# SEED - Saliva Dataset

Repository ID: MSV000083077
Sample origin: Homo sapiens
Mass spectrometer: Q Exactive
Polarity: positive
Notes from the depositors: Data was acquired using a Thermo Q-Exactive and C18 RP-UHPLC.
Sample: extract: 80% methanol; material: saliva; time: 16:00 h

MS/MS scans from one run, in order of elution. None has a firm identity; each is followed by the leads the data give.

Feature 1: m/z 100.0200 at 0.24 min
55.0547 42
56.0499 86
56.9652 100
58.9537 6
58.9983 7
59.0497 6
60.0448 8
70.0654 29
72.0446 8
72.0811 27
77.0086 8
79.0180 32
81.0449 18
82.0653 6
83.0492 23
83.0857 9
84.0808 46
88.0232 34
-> Formula: undetermined. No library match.

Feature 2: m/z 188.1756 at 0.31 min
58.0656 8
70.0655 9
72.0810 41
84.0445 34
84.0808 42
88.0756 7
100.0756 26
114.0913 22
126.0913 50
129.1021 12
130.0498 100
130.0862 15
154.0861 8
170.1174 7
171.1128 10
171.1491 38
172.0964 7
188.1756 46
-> Ion C9H22N3O+, likely [M+H]+ of C9H21N3O; structure open.
Peaks:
188.1756 C9H22N3O+ (precursor)
171.1491 C9H19N2O+
129.1021 C6H13N2O+
114.0913 C6H12NO+
100.0756 C5H10NO+
88.0756 C4H10NO+
84.0808 C5H10N+
84.0445 C4H6NO+
72.0810 C4H10N+
70.0655 C4H8N+
58.0656 C3H8N+

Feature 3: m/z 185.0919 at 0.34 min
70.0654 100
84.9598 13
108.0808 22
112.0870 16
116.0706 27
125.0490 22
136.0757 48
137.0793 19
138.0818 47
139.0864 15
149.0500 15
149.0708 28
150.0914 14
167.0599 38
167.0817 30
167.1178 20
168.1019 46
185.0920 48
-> Ion C8H13N2O3+, likely [M+H]+ of C8H12N2O3; structure open.

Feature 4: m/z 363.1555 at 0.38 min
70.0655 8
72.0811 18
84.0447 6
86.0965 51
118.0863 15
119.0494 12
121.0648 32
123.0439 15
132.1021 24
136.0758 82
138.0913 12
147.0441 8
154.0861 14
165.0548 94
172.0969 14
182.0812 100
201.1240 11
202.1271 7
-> Ion formula probably C18H23N2O6+.
Peaks:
201.1240 C9H17N2O3+
182.0812 C9H12NO3+
172.0969 C8H14NO3+
165.0548 C9H9O3+
154.0861 C8H12NO2+
147.0441 C9H7O2+
138.0913 C8H12NO+
136.0758 C8H10NO+
132.1021 C6H14NO2+
123.0439 C7H7O2+
121.0648 C8H9O+
119.0494 C8H7O+
118.0863 C5H12NO2+
86.0965 C5H12N+
84.0447 C4H6NO+
72.0811 C4H10N+
70.0655 C4H8N+

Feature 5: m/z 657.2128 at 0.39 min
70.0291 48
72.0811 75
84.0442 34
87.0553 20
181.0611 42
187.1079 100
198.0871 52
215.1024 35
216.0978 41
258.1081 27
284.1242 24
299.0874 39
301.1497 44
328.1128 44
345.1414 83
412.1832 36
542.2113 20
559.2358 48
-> Neutral losses: H3PO4 to 559.2358. Small ions: 87.0553 C3H7N2O+, 84.0442 C4H6NO+, 72.0811 C4H10N+, 70.0291 C3H4NO+. Possible markers: 84.0442 (glutamate or glutamine fragment). Ranked ion formulas (unconfirmed): C22H38N6O15P+ (100% of fragment height). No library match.

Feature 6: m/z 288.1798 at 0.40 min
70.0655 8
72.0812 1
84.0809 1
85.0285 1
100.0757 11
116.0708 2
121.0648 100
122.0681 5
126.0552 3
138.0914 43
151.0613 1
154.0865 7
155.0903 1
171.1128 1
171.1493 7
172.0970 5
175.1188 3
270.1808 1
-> Ranked ion formulas (unconfirmed): C14H26NO5+ (74% of fragment height). The first would be C14H25NO5 as [M+H]+. Under C14H26NO5+: assigned ions: 172.0970 C8H14NO3+, 154.0865 C8H12NO2+, 138.0914 C8H12NO+, 121.0648 C8H9O+, 100.0757 C5H10NO+, 70.0655 C4H8N+. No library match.

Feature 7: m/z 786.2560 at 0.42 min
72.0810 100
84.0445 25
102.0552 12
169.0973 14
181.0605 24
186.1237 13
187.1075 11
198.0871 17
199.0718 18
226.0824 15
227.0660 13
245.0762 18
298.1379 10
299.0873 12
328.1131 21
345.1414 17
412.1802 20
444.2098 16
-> Small ions: 169.0973 C8H13N2O2+, 102.0552 C4H8NO2+, 84.0445 C4H6NO+, 72.0810 C4H10N+. Possible markers: 84.0445 (glutamate or glutamine fragment). Formula: undetermined. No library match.

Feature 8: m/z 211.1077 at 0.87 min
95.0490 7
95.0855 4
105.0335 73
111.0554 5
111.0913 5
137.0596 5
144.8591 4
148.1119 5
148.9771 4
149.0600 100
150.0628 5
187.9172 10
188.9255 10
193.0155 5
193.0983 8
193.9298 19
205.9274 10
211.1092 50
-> The ion is C10H15N2O3+. A better scan would help confirm this.
Peaks:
211.1092 C10H15N2O3+ (precursor)
149.0600 C9H9O2+
137.0596 C8H9O2+
111.0913 C6H11N2+
111.0554 C5H7N2O+
105.0335 C7H5O+
95.0855 C7H11+
95.0490 C6H7O+

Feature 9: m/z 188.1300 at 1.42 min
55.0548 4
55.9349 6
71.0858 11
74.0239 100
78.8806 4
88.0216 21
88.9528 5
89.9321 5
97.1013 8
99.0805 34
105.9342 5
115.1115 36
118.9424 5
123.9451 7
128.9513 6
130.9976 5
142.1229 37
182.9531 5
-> Small ions: 142.1229 C8H16NO+, 99.0805 C6H11O+, 97.1013 C7H13+, 74.0239 C2H4NO2+, 71.0858 C5H11+. Formula: undetermined. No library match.

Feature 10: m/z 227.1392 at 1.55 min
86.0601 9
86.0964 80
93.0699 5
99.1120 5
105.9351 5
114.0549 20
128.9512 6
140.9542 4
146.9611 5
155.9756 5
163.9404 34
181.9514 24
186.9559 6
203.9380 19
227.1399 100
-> Ion formula probably C11H19N2O3+. The call may need more than this one scan.
Peaks:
227.1399 C11H19N2O3+ (precursor)
114.0549 C5H8NO2+
93.0699 C7H9+
86.0964 C5H12N+
86.0601 C4H8NO+

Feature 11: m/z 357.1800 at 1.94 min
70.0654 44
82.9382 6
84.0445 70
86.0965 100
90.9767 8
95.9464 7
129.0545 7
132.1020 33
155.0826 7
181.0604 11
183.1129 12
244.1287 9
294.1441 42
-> Small ions: 132.1020 C6H14NO2+, 86.0965 C5H12N+, 84.0445 C4H6NO+, 70.0654 C4H8N+. Possible markers: 86.0965 (leucine or isoleucine immonium), 84.0445 (glutamate or glutamine fragment), 70.0654 (proline immonium). Formula: undetermined. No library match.

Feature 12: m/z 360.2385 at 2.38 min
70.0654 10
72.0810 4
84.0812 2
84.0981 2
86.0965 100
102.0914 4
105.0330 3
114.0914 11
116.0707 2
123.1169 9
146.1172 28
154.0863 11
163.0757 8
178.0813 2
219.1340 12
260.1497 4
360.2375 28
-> Ion C18H34NO6+, likely [M+H]+ of C18H33NO6; structure open. A better scan would help confirm this.
Candidates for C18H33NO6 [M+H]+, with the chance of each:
0.10 COC(=O)CCC(=O)OCCOCCN1C(C)(C)CC(O)CC1(C)C (in silico)
0.06 COC(=O)CCC(=O)OC1CC(C)(C)N(OCC(C)(C)O)C(C)(C)C1
0.84 other
Peaks:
360.2375 C18H34NO6+ (precursor)
260.1497 C12H22NO5+
163.0757 C10H11O2+
154.0863 C8H12NO2+
146.1172 C7H16NO2+
123.1169 C9H15+
114.0914 C6H12NO+
86.0965 C5H12N+
70.0654 C4H8N+

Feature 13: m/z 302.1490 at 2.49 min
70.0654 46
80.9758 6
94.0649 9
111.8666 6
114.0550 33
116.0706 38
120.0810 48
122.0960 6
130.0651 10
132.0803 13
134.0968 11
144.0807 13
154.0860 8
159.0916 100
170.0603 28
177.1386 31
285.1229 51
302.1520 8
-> Likely trp-pro, NC(Cc1c[nH]c2ccccc12)C(=O)N1CCCC1C(=O)O or a close isomer (C16H19N3O3, [M+H]+). Likely class: Carboxylic acids and derivatives.
Candidates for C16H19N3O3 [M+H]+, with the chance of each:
0.90 trp-pro, NC(Cc1c[nH]c2ccccc12)C(=O)N1CCCC1C(=O)O
0.10 other
Peaks:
302.1520 C16H20N3O3+ (precursor)
285.1229 C16H17N2O3+
177.1386 C11H17N2+
170.0603 C11H8NO+
159.0916 C10H11N2+
154.0860 C8H12NO2+
144.0807 C10H10N+
134.0968 C9H12N+
132.0803 C9H10N+
130.0651 C9H8N+
122.0960 C8H12N+
120.0810 C8H10N+
116.0706 C5H10NO2+
114.0550 C5H8NO2+
94.0649 C6H8N+
70.0654 C4H8N+

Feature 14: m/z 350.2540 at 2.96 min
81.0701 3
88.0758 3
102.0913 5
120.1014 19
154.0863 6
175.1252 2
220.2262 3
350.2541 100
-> Ranked ion formulas (unconfirmed): C17H36NO6+ (80% of fragment height). Under C17H36NO6+: main product ions: 154.0863 C8H12NO2+, 81.0701 C6H9+. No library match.

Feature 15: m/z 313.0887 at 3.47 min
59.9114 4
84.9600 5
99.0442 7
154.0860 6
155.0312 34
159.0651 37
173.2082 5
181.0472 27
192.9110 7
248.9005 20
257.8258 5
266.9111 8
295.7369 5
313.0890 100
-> Ion C12H18NaO8+, likely [M+Na]+ of C12H18O8; structure open. A better scan would help confirm this.
Candidates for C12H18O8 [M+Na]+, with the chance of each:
0.15 COC(=O)CCC(=O)OCCOC(=O)CCC(=O)OC
0.06 2,3-diacetyloxypropyl 2-acetyloxypropanoate, CC(=O)OCC(COC(=O)C(C)OC(C)=O)OC(C)=O
0.05 2-(2-acetyloxypropanoyloxy)ethyl 2-acetyloxypropanoate, CC(=O)OC(C)C(=O)OCCOC(=O)C(C)OC(C)=O
0.74 other
Peaks:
313.0890 C12H18NaO8+ (precursor)
181.0472 C7H10NaO4+
159.0651 C7H11O4+
155.0312 C5H8NaO4+
99.0442 C5H7O2+

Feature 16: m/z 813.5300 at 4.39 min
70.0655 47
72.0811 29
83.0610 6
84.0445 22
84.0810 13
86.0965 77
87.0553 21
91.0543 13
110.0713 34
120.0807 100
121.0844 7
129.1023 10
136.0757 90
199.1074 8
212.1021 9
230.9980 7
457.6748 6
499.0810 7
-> Small ions: 136.0757 C8H10NO+, 129.1023 C6H13N2O+, 120.0807 C8H10N+, 110.0713 C5H8N3+, 91.0543 C7H7+, 87.0553 C3H7N2O+, 86.0965 C5H12N+, 84.0810 C5H10N+, 84.0445 C4H6NO+, 83.0610 C4H7N2+, 72.0811 C4H10N+, 70.0655 C4H8N+. Possible markers: 136.0757 (tyrosine immonium), 120.0807 (phenylalanine immonium), 110.0713 (histidine immonium). Formula: undetermined. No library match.

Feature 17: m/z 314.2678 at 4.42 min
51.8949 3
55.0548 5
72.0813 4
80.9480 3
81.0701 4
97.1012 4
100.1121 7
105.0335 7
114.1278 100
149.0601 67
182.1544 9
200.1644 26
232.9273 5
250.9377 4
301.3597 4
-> The ion is C18H36NO3+. A better scan would help confirm this.
Peaks:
200.1644 C11H22NO2+
182.1544 C11H20NO+
114.1278 C7H16N+
105.0335 C7H5O+
100.1121 C6H14N+
97.1012 C7H13+
81.0701 C6H9+
55.0548 C4H7+

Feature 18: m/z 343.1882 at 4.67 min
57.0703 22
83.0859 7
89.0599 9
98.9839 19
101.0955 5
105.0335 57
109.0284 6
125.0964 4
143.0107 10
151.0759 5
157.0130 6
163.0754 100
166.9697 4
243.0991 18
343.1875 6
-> Ion C14H32O7P+, likely [M+H]+ of C14H31O7P; structure open. Likely class: Organic phosphoric acids and derivatives. A better scan would help confirm this.
Candidates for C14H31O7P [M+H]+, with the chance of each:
0.30 bis(2-butoxyethyl) 2-hydroxyethyl phosphate, CCCCOCCOP(=O)(OCCO)OCCOCCCC
0.09 CCCCOCCOCCOP(=O)(O)OCCOCCCC (in silico)
0.61 other
Peaks:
343.1875 C14H32O7P+ (precursor)
243.0991 C8H20O6P+
163.0754 C10H11O2+
151.0759 C9H11O2+
143.0107 C2H8O5P+
125.0964 C8H13O+
109.0284 C6H5O2+
105.0335 C7H5O+
101.0955 C6H13O+
98.9839 H4O4P+
89.0599 C4H9O2+
83.0859 C6H11+
57.0703 C4H9+

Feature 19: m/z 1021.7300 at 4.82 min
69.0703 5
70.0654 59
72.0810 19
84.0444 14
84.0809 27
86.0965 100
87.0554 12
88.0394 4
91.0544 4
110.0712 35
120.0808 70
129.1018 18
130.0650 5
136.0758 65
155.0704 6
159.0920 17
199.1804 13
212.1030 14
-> Small ions: 159.0920 C10H11N2+, 155.0704 C8H11O3+, 136.0758 C8H10NO+, 120.0808 C8H10N+, 110.0712 C5H8N3+, 87.0554 C3H7N2O+, 86.0965 C5H12N+, 84.0809 C5H10N+, 84.0444 C4H6NO+, 72.0810 C4H10N+, 70.0654 C4H8N+. Possible markers: 159.0920 (tryptophan immonium), 136.0758 (tyrosine immonium), 120.0808 (phenylalanine immonium). Formula: undetermined. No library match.

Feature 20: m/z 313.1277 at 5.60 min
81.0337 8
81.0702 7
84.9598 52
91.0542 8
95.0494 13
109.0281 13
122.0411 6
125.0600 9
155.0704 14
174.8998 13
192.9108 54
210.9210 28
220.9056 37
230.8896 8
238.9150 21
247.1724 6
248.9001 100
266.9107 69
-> Ion formula probably C15H21O7+. This ion alone may not settle the call. Some main peaks are unassigned, so the spectrum may be mixed.

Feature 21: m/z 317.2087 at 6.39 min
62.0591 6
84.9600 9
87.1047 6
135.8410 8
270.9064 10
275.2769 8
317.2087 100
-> The ion is C18H30NaO3+. This ion alone may not settle the call.

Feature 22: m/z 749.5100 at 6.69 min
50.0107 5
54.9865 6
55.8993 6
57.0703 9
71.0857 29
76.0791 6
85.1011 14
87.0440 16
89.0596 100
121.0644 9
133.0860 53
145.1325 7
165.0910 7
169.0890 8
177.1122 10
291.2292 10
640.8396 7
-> Small ions: 133.0860 C6H13O3+, 89.0596 C4H9O2+, 87.0440 C4H7O2+, 85.1011 C6H13+, 71.0857 C5H11+, 57.0703 C4H9+. Possible markers: 133.0860 (polyethylene glycol unit), 89.0596 (polyethylene glycol unit). Formula: undetermined. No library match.

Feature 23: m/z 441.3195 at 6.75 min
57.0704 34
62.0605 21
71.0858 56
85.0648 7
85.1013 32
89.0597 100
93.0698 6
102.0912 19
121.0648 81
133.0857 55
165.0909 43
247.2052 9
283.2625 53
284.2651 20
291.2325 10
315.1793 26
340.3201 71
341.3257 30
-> [M+H]+ of C25H44O6; a weak lead is CCCCCCCCCc1ccc(OCCOCCOCCOCCOCCO)cc1 or something close to it.
Candidates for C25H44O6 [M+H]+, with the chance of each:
0.27 CCCCCCCCCc1ccc(OCCOCCOCCOCCOCCO)cc1
0.14 CCCCCCC(C)(C)c1ccc(OCCOCCOCCOCCOCCO)cc1
0.59 other
Peaks:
315.1793 C16H27O6+
291.2325 C19H31O2+
283.2625 C18H35O2+
247.2052 C17H27O+
165.0909 C10H13O2+
121.0648 C8H9O+
93.0698 C7H9+
85.1013 C6H13+
85.0648 C5H9O+
71.0858 C5H11+
57.0704 C4H9+

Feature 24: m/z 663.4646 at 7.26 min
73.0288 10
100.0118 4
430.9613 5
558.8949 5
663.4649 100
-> The ion is C33H68NaO11+. This ion alone may not settle the call.

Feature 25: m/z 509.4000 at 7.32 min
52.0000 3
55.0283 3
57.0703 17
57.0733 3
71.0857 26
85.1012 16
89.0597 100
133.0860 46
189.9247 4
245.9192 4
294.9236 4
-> Small ions: 133.0860 C6H13O3+, 89.0597 C4H9O2+, 85.1012 C6H13+, 71.0857 C5H11+, 57.0703 C4H9+. Possible markers: 133.0860 (polyethylene glycol unit), 89.0597 (polyethylene glycol unit). Formula: undetermined. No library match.
